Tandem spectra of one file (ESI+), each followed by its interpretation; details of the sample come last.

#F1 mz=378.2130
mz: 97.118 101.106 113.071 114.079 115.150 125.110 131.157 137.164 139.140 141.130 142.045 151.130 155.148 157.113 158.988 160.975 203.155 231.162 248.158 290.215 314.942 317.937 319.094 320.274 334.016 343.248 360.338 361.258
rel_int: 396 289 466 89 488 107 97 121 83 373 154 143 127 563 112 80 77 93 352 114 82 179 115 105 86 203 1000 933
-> Ion formula probably C17H32NO8+. This scan alone may not settle the call. Retention 13.4 min.

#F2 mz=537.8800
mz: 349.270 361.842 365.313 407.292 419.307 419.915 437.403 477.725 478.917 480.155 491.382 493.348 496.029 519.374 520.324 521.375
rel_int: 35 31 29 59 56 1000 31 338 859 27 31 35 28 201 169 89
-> Likely inorganic or metal-containing ion. Retention 13.4 min.

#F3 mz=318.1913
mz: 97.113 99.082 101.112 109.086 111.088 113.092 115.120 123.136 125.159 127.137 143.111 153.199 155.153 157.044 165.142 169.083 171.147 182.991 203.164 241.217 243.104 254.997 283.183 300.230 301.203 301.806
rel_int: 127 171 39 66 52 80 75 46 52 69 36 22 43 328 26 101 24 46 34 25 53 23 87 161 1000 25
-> Ion formula probably C15H28NO6+. This scan alone may not settle the call. Much of the strong signal is not assigned to this ion. Retention 13.2 min.

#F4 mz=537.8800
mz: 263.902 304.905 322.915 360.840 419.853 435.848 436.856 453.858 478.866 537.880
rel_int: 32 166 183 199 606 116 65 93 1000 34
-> Likely inorganic or metal-containing ion. Retention 13.2 min.

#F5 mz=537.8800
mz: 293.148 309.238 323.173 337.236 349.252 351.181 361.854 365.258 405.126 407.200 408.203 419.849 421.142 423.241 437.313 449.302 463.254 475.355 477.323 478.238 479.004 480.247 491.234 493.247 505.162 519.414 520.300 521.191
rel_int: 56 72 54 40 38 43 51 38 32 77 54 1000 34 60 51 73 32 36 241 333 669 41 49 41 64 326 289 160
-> Likely inorganic or metal-containing ion. This scan alone may not settle the call. Retention 13.2 min.

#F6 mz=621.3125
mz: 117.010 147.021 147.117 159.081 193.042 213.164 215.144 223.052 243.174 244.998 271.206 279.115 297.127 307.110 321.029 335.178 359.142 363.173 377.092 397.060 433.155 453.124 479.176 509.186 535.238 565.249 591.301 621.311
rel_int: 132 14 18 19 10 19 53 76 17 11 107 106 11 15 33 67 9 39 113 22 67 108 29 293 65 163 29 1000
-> Neutral losses: CH2O to 591.301, C4H8 to 565.249. C33H51O7P2+; most likely C33H50O7P2 as [M+H]+. No structure assigned. This scan alone may not settle the call. Retention 13.2 min.
Candidates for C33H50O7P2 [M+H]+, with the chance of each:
- CC(C)(C)c1ccc(OP2OCC3(CO2)COP(=O)(Oc2ccc(C(C)(C)C)cc2C(C)(C)C)OC3)c(C(C)(C)C)c1 26%
- CC(C)(C)c1ccc(OP2(=O)OCC3(CO2)COP(=O)(c2ccc(C(C)(C)C)cc2C(C)(C)C)OC3)c(C(C)(C)C)c1 (in silico) 3%
- none of these 71%

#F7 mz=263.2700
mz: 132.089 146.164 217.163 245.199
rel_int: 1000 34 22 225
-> Ion formula probably C14H35N2O2+. This scan alone may not settle the call. Retention 13.1 min.

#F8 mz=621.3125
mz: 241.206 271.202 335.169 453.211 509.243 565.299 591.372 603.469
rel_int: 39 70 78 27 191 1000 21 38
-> Ion formula probably C33H51O7P2+. This scan alone may not settle the call. Retention 13.2 min.

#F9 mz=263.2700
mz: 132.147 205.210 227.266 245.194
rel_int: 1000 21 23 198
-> Ion formula probably C14H35N2O2+. This scan alone may not settle the call. Much of the strong signal is not assigned to this ion. Retention 13.3 min.

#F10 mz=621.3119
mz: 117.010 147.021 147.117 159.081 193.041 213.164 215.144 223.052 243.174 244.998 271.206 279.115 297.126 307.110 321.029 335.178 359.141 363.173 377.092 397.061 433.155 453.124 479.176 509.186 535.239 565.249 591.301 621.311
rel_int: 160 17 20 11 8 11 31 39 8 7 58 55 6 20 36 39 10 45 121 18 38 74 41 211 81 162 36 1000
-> Neutral losses: CH2O to 591.301, C4H8 to 565.249. Fragments: 565.249 C29H43O7P2+, 535.239 C28H41O6P2+, 509.186 C25H35O7P2+, 377.092 C15H23O7P2+. [M+H]+ of C33H50O7P2; best candidate, uncertain: CC(C)(C)c1ccc(OP2OCC3(CO2)COP(=O)(Oc2ccc(C(C)(C)C)cc2C(C)(C)C)OC3)c(C(C)(C)C)c1. Retention 13.0 min.
Candidates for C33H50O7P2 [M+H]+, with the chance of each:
- CC(C)(C)c1ccc(OP2OCC3(CO2)COP(=O)(Oc2ccc(C(C)(C)C)cc2C(C)(C)C)OC3)c(C(C)(C)C)c1 55%
- none of these 45%

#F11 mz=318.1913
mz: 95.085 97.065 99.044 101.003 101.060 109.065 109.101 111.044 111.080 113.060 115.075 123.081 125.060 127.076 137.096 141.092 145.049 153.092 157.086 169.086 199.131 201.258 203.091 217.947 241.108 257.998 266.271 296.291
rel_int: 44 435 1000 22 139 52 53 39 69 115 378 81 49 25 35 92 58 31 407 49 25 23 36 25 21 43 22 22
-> Assigned ions: 157.086 C8H13O3+, 99.044 C5H7O2+, 97.065 C6H9O+. C15H28NO6+; most likely C15H24O6 as [M+NH4]+. No structure assigned. Retention 13.2 min.
Candidates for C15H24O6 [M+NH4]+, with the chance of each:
- CC=COC1C(C2COC(C)(C)O2)OC2OC(C)(C)OC21 11%
- none of these 89%

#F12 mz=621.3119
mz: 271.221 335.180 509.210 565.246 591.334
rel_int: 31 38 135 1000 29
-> Ion formula probably C33H51O7P2+. This scan alone may not settle the call. Retention 13.1 min.

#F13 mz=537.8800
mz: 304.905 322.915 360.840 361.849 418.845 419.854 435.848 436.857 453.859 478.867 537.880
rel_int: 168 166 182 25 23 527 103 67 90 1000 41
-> Likely inorganic or metal-containing ion. Retention 13.4 min.

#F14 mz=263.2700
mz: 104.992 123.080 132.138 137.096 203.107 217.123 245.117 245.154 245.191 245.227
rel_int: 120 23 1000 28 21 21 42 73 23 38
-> Ion formula probably C14H35N2O2+. Retention 13.1 min.

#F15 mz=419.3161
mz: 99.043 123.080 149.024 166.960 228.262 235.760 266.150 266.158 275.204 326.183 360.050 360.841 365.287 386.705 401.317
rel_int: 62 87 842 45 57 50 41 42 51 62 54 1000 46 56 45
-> Ion formula C26H43O4+; adduct and structure open. This scan alone may not settle the call. Retention 13.2 min.

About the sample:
Sample origin: Homo sapiens
Acquired on: LTQ Velos ETD
Method: LC-MS/MS lipidomics positive mode
Clinical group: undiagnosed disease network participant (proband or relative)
Material: blood plasma
Study: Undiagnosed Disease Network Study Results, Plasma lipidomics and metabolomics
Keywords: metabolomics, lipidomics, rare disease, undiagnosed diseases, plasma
